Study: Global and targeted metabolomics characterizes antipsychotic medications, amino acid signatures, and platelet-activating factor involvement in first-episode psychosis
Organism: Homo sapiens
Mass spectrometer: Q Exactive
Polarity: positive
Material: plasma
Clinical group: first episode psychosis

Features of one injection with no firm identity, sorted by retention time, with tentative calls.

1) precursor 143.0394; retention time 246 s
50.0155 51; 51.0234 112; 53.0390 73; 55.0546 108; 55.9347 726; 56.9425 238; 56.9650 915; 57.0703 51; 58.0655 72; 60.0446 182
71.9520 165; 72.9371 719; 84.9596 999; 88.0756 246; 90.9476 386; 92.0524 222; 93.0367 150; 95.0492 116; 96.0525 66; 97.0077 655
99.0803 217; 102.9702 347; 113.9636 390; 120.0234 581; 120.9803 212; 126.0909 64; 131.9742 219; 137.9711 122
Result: Low-mass fragments fit 95.0492 C6H7O+, 51.0234 C4H3+.

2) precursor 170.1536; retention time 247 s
50.0155 73; 51.0233 55 = C4H3+; 53.0026 105 = C3HO+; 53.0389 124 = C4H5+; 55.0186 38; 55.0546 755 = C4H7+; 55.9348 93; 55.9430 46; 56.9651 273; 60.9582 51
69.0700 91 = C5H9+; 72.0444 999 = C3H6NO+ loss of C7H14; 83.0856 212 = C6H11+ loss of C4H9NO; 89.0709 562; 95.0490 113; 97.0079 51; 170.1539 644 = precursor
Result: Ion C10H20NO+, likely [M+H]+ of C10H19NO; structure open. Confidence 0.80.

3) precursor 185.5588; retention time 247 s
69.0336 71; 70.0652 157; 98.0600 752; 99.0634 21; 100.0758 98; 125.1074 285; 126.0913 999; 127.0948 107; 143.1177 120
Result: No annotation.

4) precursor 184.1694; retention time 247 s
53.0025 53 = C3HO+; 55.0546 112 = C4H7+; 55.9347 26; 57.0701 61 = C4H9+; 69.0334 45 = C4H5O+; 69.0699 45 = C5H9+; 70.0651 176 = C4H8N+; 98.0600 649 = C5H8NO+ loss of C6H14; 100.0757 65 = C5H10NO+ loss of C6H12; 125.1072 308
126.0913 999 = C7H12NO+ loss of C4H10; 143.1178 117; 184.1697 413 = precursor
Result: Ion C11H22NO+, likely [M+H]+ of C11H21NO; structure open. Confidence 0.83.

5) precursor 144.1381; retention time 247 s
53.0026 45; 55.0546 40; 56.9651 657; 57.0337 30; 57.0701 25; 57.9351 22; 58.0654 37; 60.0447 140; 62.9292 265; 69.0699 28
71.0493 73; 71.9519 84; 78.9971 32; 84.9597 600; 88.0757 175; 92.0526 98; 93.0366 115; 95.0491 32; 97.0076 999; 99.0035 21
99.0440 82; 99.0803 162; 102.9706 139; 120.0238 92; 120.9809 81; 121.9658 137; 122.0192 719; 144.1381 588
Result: Ion formula C8H18NO+; adduct and structure open. This scan alone may not settle the call. Some main peaks are unassigned, so the spectrum may be mixed.

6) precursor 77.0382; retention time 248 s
50.0155 427 = C4H2+•; 51.0233 999 = C4H3+ loss of C2H2; 53.0026 67; 53.0390 136; 55.9346 134; 56.9650 29; 72.9372 95; 77.0385 122 = precursor
Result: Tentatively Phenol, Oc1ccccc1 (C6H6O, [M+H-H2O]+). Confidence 0.68.
Candidates for C6H6O [M+H-H2O]+, with the chance of each: Phenol, Oc1ccccc1 68% | none of these 32%

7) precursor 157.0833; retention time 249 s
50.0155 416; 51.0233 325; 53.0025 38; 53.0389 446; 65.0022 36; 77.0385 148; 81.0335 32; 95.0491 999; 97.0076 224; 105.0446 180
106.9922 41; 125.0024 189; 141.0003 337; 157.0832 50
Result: Tentative composition C6H14NaO3+. This spectrum alone may not be enough to confirm it.

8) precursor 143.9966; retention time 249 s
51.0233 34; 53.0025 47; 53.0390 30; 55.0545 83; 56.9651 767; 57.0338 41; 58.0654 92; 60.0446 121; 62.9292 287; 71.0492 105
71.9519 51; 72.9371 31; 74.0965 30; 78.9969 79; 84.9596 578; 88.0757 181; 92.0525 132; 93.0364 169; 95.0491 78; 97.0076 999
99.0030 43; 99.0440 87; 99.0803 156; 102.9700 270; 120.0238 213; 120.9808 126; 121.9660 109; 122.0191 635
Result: Unknown.
